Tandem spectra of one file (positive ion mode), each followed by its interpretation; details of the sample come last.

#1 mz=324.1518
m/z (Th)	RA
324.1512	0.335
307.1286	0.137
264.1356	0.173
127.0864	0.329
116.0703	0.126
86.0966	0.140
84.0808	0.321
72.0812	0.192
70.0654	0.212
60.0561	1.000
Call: Candidate ion formulas, none certain: C13H23N3NaO5+ 0.22. By mass alone: 84.0808 C5H10N+, 72.0812 C4H10N+, 70.0654 C4H8N+. Possible markers: 84.0808 (lysine or pipecolate immonium), 70.0654 (proline immonium). RT = 0.8 min

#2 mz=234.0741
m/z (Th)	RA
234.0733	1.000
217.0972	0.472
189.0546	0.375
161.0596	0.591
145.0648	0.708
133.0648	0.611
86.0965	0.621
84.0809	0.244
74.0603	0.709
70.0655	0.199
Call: Ion formula probably C10H13NNaO4+. This ion alone may not settle the call. (p = 0.61). RT = 0.7 min

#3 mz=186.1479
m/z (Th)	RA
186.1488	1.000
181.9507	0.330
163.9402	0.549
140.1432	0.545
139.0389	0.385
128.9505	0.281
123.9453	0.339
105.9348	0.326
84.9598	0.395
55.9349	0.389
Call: Likely formula C10H19NO2 ([M+H]+, ion C10H20NO2+). Some main peaks are unassigned, so the spectrum may be mixed. RT = 0.9 min

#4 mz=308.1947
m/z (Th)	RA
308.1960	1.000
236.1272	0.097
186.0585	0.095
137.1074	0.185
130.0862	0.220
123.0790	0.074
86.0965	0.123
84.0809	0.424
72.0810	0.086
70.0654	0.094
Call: Ion formula probably C16H26N3O3+. The call may need more than this one scan. (p = 0.55). RT = 0.8 min

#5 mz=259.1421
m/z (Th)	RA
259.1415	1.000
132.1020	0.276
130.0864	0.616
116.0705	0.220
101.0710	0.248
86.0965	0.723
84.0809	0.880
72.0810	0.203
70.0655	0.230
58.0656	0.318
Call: Likely formula C13H20N2O2 ([M+Na]+, ion C13H20N2NaO2+). This ion alone may not settle the call. (p = 0.84). RT = 0.9 min

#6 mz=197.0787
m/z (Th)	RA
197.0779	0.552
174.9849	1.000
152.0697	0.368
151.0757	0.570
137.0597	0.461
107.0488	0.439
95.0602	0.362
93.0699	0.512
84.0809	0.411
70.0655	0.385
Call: By mass alone: 95.0602 C5H7N2+. RT = 0.8 min

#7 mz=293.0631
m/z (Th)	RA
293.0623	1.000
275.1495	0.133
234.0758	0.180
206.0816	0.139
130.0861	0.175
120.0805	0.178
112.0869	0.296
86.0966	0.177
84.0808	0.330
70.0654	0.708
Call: By mass alone: 86.0966 C5H12N+, 84.0808 C5H10N+, 70.0654 C4H8N+. Possible markers: 86.0966 (leucine or isoleucine immonium), 84.0808 (lysine or pipecolate immonium), 70.0654 (proline immonium). RT = 0.9 min

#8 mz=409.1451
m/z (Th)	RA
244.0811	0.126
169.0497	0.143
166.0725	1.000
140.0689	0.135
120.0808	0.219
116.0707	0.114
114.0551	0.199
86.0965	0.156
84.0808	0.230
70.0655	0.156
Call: By mass alone: 120.0808 C8H10N+, 114.0551 C5H8NO2+, 84.0808 C5H10N+. Possible markers: 120.0808 (phenylalanine immonium), 84.0808 (lysine or pipecolate immonium). RT = 0.8 min

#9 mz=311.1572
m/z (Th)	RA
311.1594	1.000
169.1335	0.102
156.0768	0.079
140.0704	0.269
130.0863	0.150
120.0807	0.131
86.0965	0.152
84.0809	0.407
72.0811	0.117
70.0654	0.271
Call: Ion formula probably C15H23N2O5+. (p = 0.74). RT = 0.9 min

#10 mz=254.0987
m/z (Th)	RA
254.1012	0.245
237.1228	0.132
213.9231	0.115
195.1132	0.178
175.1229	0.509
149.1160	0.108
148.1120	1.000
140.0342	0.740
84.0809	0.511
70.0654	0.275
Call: By mass alone: 84.0809 C5H10N+, 70.0654 C4H8N+. Possible markers: 84.0809 (lysine or pipecolate immonium), 70.0654 (proline immonium). RT = 0.7 min

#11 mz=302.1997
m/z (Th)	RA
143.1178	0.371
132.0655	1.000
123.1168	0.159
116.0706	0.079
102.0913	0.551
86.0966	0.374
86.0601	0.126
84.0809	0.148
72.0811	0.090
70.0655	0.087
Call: By mass alone: 123.1168 C9H15+, 86.0966 C5H12N+, 84.0809 C5H10N+. Possible markers: 86.0966 (leucine or isoleucine immonium). RT = 0.8 min

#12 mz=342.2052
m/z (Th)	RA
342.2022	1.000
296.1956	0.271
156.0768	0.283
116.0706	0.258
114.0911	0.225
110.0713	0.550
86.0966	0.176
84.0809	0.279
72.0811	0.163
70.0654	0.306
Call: By mass alone: 116.0706 C5H10NO2+, 84.0809 C5H10N+, 70.0654 C4H8N+. Possible markers: 84.0809 (lysine or pipecolate immonium), 70.0654 (proline immonium). RT = 0.8 min

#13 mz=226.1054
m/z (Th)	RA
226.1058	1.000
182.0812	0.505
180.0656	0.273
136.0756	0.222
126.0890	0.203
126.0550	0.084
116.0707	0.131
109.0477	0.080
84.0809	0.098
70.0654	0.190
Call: Likely formula C9H17NO4 ([M+Na]+, ion C9H17NNaO4+). This ion alone may not settle the call. (p = 0.80). RT = 0.7 min

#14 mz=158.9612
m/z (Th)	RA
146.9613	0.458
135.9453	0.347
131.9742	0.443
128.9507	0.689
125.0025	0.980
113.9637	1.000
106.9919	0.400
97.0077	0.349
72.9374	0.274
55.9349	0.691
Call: Likely inorganic or metal-containing ion. (p = 0.80). RT = 0.8 min

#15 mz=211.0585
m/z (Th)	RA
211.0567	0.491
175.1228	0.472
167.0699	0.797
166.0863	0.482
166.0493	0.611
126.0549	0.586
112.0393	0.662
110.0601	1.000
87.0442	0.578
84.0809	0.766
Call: Neutral losses: CO2 to 167.0699. By mass alone: 87.0442 C4H7O2+. RT = 0.9 min

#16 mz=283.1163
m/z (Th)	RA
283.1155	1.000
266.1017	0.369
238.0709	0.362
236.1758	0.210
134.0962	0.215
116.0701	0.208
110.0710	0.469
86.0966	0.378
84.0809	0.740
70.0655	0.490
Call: By mass alone: 110.0710 C5H8N3+, 84.0809 C5H10N+, 70.0655 C4H8N+. Possible markers: 110.0710 (histidine immonium), 84.0809 (lysine or pipecolate immonium), 70.0655 (proline immonium). RT = 0.9 min

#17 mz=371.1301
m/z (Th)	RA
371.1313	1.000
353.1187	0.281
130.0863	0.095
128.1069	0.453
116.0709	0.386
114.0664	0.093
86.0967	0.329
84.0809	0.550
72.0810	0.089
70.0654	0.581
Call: Neutral losses: H2O to 353.1187. By mass alone: 116.0709 C5H10NO2+, 84.0809 C5H10N+, 70.0654 C4H8N+. Possible markers: 84.0809 (lysine or pipecolate immonium), 70.0654 (proline immonium). RT = 0.8 min

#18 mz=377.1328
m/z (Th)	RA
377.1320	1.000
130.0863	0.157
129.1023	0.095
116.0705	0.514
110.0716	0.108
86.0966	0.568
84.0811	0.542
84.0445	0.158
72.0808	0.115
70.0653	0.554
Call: Ion formula probably C16H22N2NaO7+. This ion alone may not settle the call. (p = 0.62). RT = 0.8 min

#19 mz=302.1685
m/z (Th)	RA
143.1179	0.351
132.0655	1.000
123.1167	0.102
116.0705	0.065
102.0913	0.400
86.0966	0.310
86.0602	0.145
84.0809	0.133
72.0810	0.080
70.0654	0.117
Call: By mass alone: 132.0655 C5H10NO3+, 86.0966 C5H12N+, 86.0602 C4H8NO+. Possible markers: 86.0966 (leucine or isoleucine immonium). RT = 0.7 min

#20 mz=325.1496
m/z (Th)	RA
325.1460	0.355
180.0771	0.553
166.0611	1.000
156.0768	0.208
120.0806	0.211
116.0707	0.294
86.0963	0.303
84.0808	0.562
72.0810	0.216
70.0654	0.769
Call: Candidate ion formulas, none certain: C14H21N4O5+ 0.30. By mass alone: 86.0963 C5H12N+, 84.0808 C5H10N+, 70.0654 C4H8N+. Possible markers: 86.0963 (leucine or isoleucine immonium), 84.0808 (lysine or pipecolate immonium), 70.0654 (proline immonium). RT = 0.9 min

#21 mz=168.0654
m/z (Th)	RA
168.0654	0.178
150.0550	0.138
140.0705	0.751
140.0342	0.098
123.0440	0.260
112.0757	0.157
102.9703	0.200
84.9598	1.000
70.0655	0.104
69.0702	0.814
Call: Fragment formulas: 140.0705 C7H10NO2+, 123.0440 C7H7O2+, 69.0702 C5H9+. Composition C8H10NO3+; not identified further. (p = 0.99). RT = 0.7 min

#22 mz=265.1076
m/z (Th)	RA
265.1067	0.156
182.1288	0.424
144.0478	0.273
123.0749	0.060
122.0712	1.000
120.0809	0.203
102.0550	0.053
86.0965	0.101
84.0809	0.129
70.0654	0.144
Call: By mass alone: 120.0809 C8H10N+, 84.0809 C5H10N+, 70.0654 C4H8N+. Possible markers: 120.0809 (phenylalanine immonium). RT = 0.9 min

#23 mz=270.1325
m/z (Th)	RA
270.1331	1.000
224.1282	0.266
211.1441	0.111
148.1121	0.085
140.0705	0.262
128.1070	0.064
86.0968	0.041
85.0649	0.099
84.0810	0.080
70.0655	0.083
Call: Ion formula probably C13H20NO5+. This ion alone may not settle the call. (p = 0.86). RT = 0.8 min

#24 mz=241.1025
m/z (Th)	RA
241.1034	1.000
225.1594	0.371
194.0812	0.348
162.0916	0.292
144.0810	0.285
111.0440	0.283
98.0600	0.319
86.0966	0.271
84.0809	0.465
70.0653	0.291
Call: By mass alone: 86.0966 C5H12N+, 84.0809 C5H10N+, 70.0653 C4H8N+. Possible markers: 86.0966 (leucine or isoleucine immonium), 84.0809 (lysine or pipecolate immonium), 70.0653 (proline immonium). RT = 0.9 min

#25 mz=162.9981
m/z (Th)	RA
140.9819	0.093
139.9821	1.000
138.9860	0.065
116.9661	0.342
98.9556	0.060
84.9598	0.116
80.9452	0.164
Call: Likely inorganic or metal-containing ion. (p = 0.80). RT = 0.9 min

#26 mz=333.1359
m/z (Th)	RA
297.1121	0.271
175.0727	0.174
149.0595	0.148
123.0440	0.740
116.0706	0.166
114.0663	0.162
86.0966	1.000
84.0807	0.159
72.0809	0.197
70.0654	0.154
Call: By mass alone: 116.0706 C5H10NO2+, 86.0966 C5H12N+, 72.0809 C4H10N+. Possible markers: 86.0966 (leucine or isoleucine immonium). RT = 0.9 min

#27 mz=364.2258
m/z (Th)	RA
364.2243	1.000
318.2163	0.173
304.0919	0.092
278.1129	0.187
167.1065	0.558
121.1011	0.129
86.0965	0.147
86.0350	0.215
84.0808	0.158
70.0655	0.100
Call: By mass alone: 86.0965 C5H12N+, 84.0808 C5H10N+, 70.0655 C4H8N+. Possible markers: 86.0965 (leucine or isoleucine immonium), 84.0808 (lysine or pipecolate immonium), 70.0655 (proline immonium). RT = 0.8 min

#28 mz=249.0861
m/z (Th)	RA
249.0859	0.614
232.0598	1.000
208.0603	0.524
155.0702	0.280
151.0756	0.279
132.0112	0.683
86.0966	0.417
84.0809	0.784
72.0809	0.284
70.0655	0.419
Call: Ion formula probably C12H13N2O4+. RT = 0.7 min

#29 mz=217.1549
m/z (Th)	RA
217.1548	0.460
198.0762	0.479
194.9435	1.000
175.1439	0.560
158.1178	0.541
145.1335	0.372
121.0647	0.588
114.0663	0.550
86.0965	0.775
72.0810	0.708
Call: Likely formula C10H20N2O3 ([M+H]+, ion C10H21N2O3+). Likely class: Carboxylic acids and derivatives. (p = 0.80). RT = 0.9 min.
Chance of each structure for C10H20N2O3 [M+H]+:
  CC(=O)NCCCCCNC(=O)C(C)O (in silico), p=0.11
  other, p=0.89

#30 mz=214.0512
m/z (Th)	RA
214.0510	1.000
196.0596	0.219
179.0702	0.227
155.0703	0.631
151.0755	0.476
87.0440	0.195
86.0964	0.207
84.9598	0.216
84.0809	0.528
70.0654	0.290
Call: Ion formula probably C7H13NNaO3S+. This ion alone may not settle the call. RT = 0.8 min

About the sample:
Source: Mus musculus
Mass spectrometer: Q Exactive
Study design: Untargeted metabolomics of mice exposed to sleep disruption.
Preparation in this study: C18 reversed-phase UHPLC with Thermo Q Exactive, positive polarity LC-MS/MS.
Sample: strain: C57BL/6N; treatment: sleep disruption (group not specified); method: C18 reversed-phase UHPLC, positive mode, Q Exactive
Study: ONR MouseStudy
